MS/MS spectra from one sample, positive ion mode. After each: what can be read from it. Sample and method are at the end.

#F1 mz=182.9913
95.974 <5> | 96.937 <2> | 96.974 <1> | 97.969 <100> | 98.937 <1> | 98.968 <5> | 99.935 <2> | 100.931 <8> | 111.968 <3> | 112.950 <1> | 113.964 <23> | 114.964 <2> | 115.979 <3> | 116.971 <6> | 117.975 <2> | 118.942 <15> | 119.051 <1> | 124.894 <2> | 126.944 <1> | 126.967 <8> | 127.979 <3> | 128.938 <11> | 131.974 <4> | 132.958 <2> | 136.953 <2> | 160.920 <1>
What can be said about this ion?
Reads as inorganic or metal-containing ion. Estimated probability 0.80. Observed at 158 s.

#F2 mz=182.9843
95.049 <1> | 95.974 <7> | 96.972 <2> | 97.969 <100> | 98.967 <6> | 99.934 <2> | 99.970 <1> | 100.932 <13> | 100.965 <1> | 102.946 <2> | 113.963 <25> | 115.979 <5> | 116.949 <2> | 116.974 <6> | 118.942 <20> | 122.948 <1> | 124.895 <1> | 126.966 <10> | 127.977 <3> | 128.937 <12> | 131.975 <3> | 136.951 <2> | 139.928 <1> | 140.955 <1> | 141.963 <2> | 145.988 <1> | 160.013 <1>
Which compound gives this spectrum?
Reads as inorganic or metal-containing ion. Estimated probability 0.80. Observed at 159 s.

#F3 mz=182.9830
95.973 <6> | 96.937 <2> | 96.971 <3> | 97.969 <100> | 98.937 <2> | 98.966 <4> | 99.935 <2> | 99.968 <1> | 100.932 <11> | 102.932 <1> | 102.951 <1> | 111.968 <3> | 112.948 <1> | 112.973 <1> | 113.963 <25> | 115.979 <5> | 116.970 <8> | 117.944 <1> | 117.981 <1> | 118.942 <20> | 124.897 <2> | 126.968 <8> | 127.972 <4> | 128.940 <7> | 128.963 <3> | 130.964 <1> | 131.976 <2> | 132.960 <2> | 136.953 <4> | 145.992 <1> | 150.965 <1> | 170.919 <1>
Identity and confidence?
Reads as inorganic or metal-containing ion. Estimated probability 0.80. Observed at 210 s.

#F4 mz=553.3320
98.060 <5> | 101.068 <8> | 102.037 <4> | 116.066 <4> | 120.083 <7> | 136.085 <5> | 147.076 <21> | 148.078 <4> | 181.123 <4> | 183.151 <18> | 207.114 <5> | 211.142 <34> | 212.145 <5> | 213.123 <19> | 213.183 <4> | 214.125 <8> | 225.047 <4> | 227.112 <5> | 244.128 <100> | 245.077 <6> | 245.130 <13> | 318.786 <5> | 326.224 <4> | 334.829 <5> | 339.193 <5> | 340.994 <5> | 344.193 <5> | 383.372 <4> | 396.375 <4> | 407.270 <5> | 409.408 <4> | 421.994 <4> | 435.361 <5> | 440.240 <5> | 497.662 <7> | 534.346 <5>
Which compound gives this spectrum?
Ion C26H45N6O7+, likely [M+H]+ of C26H44N6O7; structure open. This scan alone may not settle the call. Estimated probability 0.77. Observed at 240 s.
Fragment ions: 440.240 C21H34N3O7+ (C5H11N3 lost); 339.193 C17H27N2O5+; 326.224 C20H28N3O+; 213.123 C10H17N2O3+; 211.142 C6H19N4O4+; 207.114 C11H15N2O2+; 183.151 C10H19N2O+; 181.123 C11H17O2+; 147.076 C5H11N2O3+; 136.085 C7H10N3+; 98.060 C5H8NO+
Chance of each structure for C26H44N6O7 [M+H]+: CC(C)CC(N)C(=O)N1CCCC1C(=O)NC(C(=O)N1CCCC1C(=O)NC(CCC(N)=O)C(=O)O)C(C)C: 0.38; CCC(C)C(N)C(=O)N1CCCC1C(=O)NC(C(=O)N1CCCC1C(=O)NC(CCC(N)=O)C(=O)O)C(C)C (in silico): 0.05; something else: 0.57

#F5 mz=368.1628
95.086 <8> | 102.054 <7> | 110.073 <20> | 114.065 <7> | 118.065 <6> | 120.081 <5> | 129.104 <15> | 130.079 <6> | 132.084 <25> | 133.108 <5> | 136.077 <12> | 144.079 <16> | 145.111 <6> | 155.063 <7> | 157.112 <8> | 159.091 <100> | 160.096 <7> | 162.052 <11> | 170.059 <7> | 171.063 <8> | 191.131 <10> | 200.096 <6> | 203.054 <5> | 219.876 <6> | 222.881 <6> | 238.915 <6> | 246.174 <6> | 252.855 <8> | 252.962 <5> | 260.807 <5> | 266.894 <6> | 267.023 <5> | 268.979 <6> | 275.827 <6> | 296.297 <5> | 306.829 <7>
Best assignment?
Ion C20H22N3O4+, likely [M+H]+ of C20H21N3O4; structure open. Class: Carboxylic acids and derivatives. Estimated probability 0.75. Observed at 242 s.
Fragment ions: 170.059 C11H8NO+ (C9H14N2O3 lost); 162.052 C4H8N3O4+; 159.091 C10H11N2+; 136.077 C8H10NO+; 129.104 C6H13N2O+; 120.081 C8H10N+; 118.065 C8H8N+; 114.065 C4H8N3O+; 102.054 C4H8NO2+; 95.086 C7H11+
Chance of each structure for C20H21N3O4 [M+H]+: Tryptophyltyrosine, NC(Cc1c[nH]c2ccccc12)C(=O)NC(Cc1ccc(O)cc1)C(=O)O: 0.38; YW dipeptide, NC(Cc1ccc(O)cc1)C(=O)NC(Cc1c[nH]c2ccccc12)C(=O)O: 0.10; NC(Cc1ccc(OC(=O)C(N)Cc2c[nH]c3ccccc23)cc1)C(=O)O: 0.05; something else: 0.47

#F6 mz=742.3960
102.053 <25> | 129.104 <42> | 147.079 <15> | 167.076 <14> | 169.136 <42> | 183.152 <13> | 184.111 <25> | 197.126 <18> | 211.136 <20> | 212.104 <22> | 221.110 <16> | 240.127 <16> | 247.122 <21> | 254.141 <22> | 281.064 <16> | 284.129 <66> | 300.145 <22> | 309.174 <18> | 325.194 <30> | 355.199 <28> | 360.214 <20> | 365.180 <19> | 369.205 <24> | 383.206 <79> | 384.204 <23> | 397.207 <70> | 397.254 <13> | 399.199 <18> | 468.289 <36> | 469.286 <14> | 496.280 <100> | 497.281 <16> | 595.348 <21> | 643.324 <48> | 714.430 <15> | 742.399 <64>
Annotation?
Best ion formula, uncertain: C33H56N7O12+. This scan alone may not settle the call. Estimated probability 0.70. Observed at 257 s.
Fragment ions: 742.399 C33H56N7O12+ precursor; 247.122 C17H15N2+; 240.127 C13H14N5+; 221.110 C15H13N2+; 212.104 C9H14N3O3+; 197.126 C5H17N4O4+; 184.111 C13H14N+; 129.104 C6H13N2O+
Chance of each structure for C33H55N7O12 [M+H]+: CCC(C)C(NC(=O)C(CCC(=O)O)NC(=O)CNC(=O)C1CCCN1C(=O)C(N)C(C)C)C(=O)NC(C(=O)NC(CCC(=O)O)C(=O)O)C(C)C: 0.24; something else: 0.76

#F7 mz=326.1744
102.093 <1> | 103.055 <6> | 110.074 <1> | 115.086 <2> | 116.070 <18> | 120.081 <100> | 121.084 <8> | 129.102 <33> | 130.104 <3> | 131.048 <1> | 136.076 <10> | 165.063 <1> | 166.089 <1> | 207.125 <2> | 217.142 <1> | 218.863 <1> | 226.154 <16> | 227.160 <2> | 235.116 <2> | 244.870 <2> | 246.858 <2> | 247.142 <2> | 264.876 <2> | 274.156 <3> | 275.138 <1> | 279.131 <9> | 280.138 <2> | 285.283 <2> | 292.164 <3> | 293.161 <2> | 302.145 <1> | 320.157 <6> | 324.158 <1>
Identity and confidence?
Probably FA 11:4 amide of phenylalanine, C20H23NO3, as [M+H]+. Estimated probability 0.75. Observed at 260 s.
Fragment ions: 136.076 C8H10NO+ (C12H14O2 lost); 120.081 C8H10N+; 116.070 C5H10NO2+; 103.055 C8H7+

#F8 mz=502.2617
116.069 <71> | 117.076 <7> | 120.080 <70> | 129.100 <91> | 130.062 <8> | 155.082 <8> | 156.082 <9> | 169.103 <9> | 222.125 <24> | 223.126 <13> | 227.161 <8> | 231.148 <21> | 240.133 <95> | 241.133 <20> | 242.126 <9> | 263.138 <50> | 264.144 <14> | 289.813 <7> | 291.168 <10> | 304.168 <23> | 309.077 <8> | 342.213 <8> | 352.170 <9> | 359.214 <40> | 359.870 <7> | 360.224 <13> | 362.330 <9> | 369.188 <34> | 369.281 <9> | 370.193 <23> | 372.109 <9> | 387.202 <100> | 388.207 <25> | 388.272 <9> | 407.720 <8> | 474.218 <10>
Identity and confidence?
Ion C25H36N5O6+, likely [M+H]+ of C25H35N5O6; structure open. Estimated probability 0.86. Observed at 262 s.
Fragment ions: 388.272 C21H34N5O2+ (C4H2O4 lost); 387.202 C20H27N4O4+ (C5H9NO2 lost); 370.193 C24H24N3O+ (CH12N2O5 lost); 360.224 C15H30N5O5+ (C10H6O lost); 342.213 C15H28N5O4+ (C10H8O2 lost); 242.126 C9H16N5O3+; 241.133 C15H17N2O+; 240.133 C11H18N3O3+; 231.148 C14H19N2O+; 169.103 C13H13+; 156.082 C11H10N+; 155.082 C7H11N2O2+; 130.062 C4H8N3O2+; 120.080 C8H10N+
Chance of each structure for C25H35N5O6 [M+H]+: NCCCCC(NC(=O)C1CCC(=O)N1)C(=O)NC(Cc1ccccc1)C(=O)N1CCCC1C(=O)O (in silico): 0.20; something else: 0.80

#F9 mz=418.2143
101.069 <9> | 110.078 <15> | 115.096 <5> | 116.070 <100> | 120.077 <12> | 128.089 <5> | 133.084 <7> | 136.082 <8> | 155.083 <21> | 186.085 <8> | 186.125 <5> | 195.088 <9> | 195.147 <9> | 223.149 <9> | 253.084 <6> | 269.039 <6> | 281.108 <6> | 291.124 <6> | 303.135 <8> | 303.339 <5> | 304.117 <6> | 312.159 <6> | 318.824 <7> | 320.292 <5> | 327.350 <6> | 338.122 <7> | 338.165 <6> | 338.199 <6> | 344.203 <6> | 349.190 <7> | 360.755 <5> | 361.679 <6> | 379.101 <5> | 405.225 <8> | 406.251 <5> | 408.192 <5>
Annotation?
Ion C21H29N4O5+, likely [M+H]+ of C21H28N4O5; structure open. Class: Polypeptides. The selected precursor is its M+1 isotope peak. Estimated probability 0.83. Observed at 263 s.

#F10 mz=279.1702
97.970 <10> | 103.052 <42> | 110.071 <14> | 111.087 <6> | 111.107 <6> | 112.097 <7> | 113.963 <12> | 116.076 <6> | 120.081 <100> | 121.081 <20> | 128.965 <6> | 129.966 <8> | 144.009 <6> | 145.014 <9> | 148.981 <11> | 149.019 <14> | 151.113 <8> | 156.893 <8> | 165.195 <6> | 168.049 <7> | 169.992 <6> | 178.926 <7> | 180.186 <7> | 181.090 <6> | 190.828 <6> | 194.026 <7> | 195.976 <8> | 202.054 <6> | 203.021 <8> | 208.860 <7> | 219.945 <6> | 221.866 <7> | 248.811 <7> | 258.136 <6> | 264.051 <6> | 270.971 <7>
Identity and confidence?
Ion C15H23N2O3+, likely [M+H]+ of C15H22N2O3; structure open. Class: Carboxylic acids and derivatives. Estimated probability 0.77. Observed at 265 s.
Fragment ions: 151.113 C10H15O+ (C5H8N2O2 lost); 120.081 C8H10N+ (C7H13NO3 lost); 103.052 C8H7+ (C7H16N2O3 lost)

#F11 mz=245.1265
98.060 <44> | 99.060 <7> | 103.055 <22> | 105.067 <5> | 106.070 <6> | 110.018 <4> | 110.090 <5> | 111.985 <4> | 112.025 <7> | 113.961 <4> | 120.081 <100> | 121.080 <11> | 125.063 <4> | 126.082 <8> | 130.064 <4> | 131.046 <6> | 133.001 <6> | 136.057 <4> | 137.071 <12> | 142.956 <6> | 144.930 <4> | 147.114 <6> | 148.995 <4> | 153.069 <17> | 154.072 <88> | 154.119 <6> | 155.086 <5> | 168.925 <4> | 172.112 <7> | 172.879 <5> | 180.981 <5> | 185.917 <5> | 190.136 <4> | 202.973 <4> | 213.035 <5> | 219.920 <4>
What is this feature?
Likely cyclo(L-Phe-D-Pro), O=C1NC(Cc2ccccc2)C(=O)N2CCCC12 or a close isomer (C14H16N2O2, [M+H]+). Class: Carboxylic acids and derivatives. Estimated probability 0.79. Observed at 281 s.
Fragment ions: 172.112 C12H14N+ (C2H3NO2 lost); 155.086 C12H11+ (C2H6N2O2 lost); 153.069 C12H9+ (C2H8N2O2 lost); 137.071 C7H9N2O+ (C7H8O lost); 130.064 C9H8N+ (C5H9NO2 lost); 120.081 C8H10N+ (C6H7NO2 lost); 105.067 C3H9N2O2+ (C11H8 lost); 103.055 C8H7+ (C6H10N2O2 lost); 98.060 C5H8NO+ (C9H9NO lost)
Chance of each structure for C14H16N2O2 [M+H]+: cyclo(L-Phe-D-Pro), O=C1NC(Cc2ccccc2)C(=O)N2CCCC12: 0.79; something else: 0.21

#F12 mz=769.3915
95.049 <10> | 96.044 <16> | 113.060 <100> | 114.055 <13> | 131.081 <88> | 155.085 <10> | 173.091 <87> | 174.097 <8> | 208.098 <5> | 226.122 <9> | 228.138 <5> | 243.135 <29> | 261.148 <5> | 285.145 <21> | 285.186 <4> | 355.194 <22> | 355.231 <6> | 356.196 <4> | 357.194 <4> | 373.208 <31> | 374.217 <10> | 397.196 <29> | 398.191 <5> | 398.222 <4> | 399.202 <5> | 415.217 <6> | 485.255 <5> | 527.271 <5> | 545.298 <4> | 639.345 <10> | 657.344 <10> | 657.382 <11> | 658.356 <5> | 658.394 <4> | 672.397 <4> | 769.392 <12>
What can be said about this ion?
Best ion formula, uncertain: C35H57N6O13+. Estimated probability 0.70. Observed at 283 s.
Fragment ions: 769.392 C35H57N6O13+ precursor; 658.394 C32H56N3O11+ (C3HN3O2 lost); 658.356 C31H52N3O12+ (C4H5N3O lost); 228.138 C15H18NO+; 226.122 C15H16NO+; 208.098 C11H14NO3+; 173.091 C7H13N2O3+; 155.085 C12H11+; 131.081 C5H11N2O2+; 114.055 C5H8NO2+; 113.060 C6H9O2+; 96.044 C5H6NO+; 95.049 C6H7O+
Chance of each structure for C35H56N6O13 [M+H]+: desferricoprogen, CC(=O)NC(CCCN(O)C(=O)C=C(C)CCO)C(=O)OCCC(C)=CC(=O)N(O)CCCC1NC(=O)C(CCCN(O)C(=O)C=C(C)CCO)NC1=O: 0.36; CC(=O)NC(CCN(O)C(=O)C=C(C)CCO)CC(=O)OCCC(C)=CC(=O)N(O)CCCC1NC(=O)C(CCCN(O)C(=O)C=C(C)CCO)NC1=O: 0.07; something else: 0.57

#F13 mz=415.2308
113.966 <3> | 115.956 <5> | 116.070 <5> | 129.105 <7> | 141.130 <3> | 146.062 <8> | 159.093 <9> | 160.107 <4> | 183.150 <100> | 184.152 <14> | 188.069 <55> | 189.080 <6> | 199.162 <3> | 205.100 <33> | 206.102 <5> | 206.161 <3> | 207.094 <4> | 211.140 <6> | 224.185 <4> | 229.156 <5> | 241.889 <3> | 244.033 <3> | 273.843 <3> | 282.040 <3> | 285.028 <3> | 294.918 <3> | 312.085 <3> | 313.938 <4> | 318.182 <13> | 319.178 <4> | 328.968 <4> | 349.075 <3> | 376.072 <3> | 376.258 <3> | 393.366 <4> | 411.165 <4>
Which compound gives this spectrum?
[M+H]+ of C22H30N4O4; a weak lead is CC(C)CC(NC(=O)C1CCCN1)C(=O)NC(Cc1c[nH]c2ccccc12)C(=O)O or something close to it. Estimated probability 0.52. Observed at 328 s.
Fragment ions: 318.182 C17H24N3O3+ (C5H7NO lost); 229.156 C11H21N2O3+ (C11H10N2O lost); 211.140 C6H19N4O4+; 207.094 C14H11N2+; 183.150 C10H19N2O+; 159.093 C10H11N2+; 116.070 C5H10NO2+
Chance of each structure for C22H30N4O4 [M+H]+: CC(C)CC(NC(=O)C1CCCN1)C(=O)NC(Cc1c[nH]c2ccccc12)C(=O)O: 0.27; CCC(C)C(NC(=O)C1CCCN1)C(=O)NC(Cc1c[nH]c2ccccc12)C(=O)O: 0.20; something else: 0.53

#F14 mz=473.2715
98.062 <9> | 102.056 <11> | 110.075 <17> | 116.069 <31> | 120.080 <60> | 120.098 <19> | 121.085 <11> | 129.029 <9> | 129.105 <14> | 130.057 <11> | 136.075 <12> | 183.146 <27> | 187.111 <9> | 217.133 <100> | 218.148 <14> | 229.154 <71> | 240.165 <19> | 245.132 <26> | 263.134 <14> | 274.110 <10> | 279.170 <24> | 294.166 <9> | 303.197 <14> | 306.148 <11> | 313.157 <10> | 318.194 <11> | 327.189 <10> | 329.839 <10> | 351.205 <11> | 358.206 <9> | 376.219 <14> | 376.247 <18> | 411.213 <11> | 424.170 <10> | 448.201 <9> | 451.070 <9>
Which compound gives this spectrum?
Best ion formula, uncertain: C25H37N4O5+. This scan alone may not settle the call. Estimated probability 0.70. Observed at 333 s.
Fragment ions: 376.247 C22H34NO4+ (C3H3N3O lost); 376.219 C20H30N3O4+ (C5H7NO lost); 306.148 C15H20N3O4+ (C10H17NO lost); 303.197 C19H27O3+ (C6H10N4O2 lost); 279.170 C15H23N2O3+ (C10H14N2O2 lost); 274.110 C15H16NO4+ (C10H21N3O lost); 263.134 C9H19N4O5+; 245.132 C19H17+; 229.154 C11H21N2O3+; 218.148 C9H20N3O3+; 217.133 C13H17N2O+; 187.111 C13H15O+; 136.075 C8H10NO+; 129.029 C4H5N2O3+; 120.080 C8H10N+; 102.056 C4H8NO2+; 98.062 C5H8NO+

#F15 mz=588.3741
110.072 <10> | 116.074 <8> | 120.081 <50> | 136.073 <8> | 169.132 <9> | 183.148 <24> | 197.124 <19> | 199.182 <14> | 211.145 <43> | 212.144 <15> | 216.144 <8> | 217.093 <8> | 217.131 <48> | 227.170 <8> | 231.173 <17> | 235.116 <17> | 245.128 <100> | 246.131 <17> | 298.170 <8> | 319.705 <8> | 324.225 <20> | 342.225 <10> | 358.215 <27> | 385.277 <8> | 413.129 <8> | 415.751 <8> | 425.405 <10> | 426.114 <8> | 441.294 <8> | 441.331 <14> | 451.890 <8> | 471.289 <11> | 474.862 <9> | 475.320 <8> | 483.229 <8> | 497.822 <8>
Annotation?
Best ion formula, uncertain: C31H50N5O6+. Estimated probability 0.58. Observed at 385 s.
Fragment ions: 475.320 C27H43N2O5+ (C4H7N3O lost); 471.289 C27H39N2O5+ (C4H11N3O lost); 358.215 C20H28N3O3+; 245.128 C14H17N2O2+; 217.093 C7H13N4O4+; 216.144 C8H18N5O2+; 212.144 C15H18N+; 211.145 C11H19N2O2+; 199.182 C11H23N2O+; 197.124 C5H17N4O4+; 120.081 C8H10N+; 110.072 C5H8N3+
Chance of each structure for C31H49N5O6 [M+H]+: CCC(C)C(NC(=O)C(NC(=O)C1CCCN1C(=O)C(N)Cc1ccccc1)C(C)CC)C(=O)NC(C(=O)O)C(C)C: 0.07; CCC(C)C(NC(=O)C1CCCN1C(=O)C(N)Cc1ccccc1)C(=O)NC(CC(C)C)C(=O)NC(C(=O)O)C(C)C: 0.04; something else: 0.89

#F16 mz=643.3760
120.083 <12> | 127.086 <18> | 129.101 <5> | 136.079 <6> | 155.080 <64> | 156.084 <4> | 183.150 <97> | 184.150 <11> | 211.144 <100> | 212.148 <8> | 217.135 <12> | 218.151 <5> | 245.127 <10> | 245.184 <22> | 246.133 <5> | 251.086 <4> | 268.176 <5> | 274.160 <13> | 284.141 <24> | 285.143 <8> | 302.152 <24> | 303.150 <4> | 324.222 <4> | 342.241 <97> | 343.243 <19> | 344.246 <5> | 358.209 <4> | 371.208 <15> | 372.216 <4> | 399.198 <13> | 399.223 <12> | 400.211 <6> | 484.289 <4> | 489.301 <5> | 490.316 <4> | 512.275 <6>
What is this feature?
[M+H]+ of C33H50N6O7; a weak lead is CCC(C)C(NC(=O)C1CCCN1C(=O)C(Cc1ccccc1)NC(=O)C1CCCN1C(=O)CN)C(=O)NC(CC(C)C)C(=O)O or something close to it. Class: Polypeptides. Estimated probability 0.50. Observed at 391 s.
Fragment ions: 512.275 C28H38N3O6+ (C5H13N3O lost); 399.223 C18H31N4O6+; 303.150 C20H19N2O+; 274.160 C20H20N+; 245.184 C12H25N2O3+; 217.135 C13H17N2O+; 211.144 C11H19N2O2+; 183.150 C10H19N2O+; 127.086 C6H11N2O+
Chance of each structure for C33H50N6O7 [M+H]+: CCC(C)C(NC(=O)C(NC(=O)C1CCCN1C(=O)C(Cc1ccccc1)NC(=O)C1CCCN1C(=O)CN)C(C)CC)C(=O)O: 0.09; CCC(C)C(NC(=O)C1CCCN1C(=O)C(Cc1ccccc1)NC(=O)C1CCCN1C(=O)CN)C(=O)NC(CC(C)C)C(=O)O: 0.03; something else: 0.88

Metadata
Organism or sample type: Penicillium solitum
Mass spectrometer: compact
Preparation in this study: Cultures grown on Cheese Curd Agar, extracted with acetonitrile, analysed by LC-MS/MS on a Bruker compact instrument.
Study design: Wild type and laeA regulator mutant Penicillium solitum were grown on cheese curd agar and extracted with acetonitrile. The design compares the secondary metabolite profiles of the mutant with wild type, with an uninoculated agar control.
Run details: extract: acetonitrile; medium: Cheese Curd Agar; genotype: laeA knockout; method: LC-MS/MS, Bruker compact
Title: 20200304 WT laeA P.solitum extracts
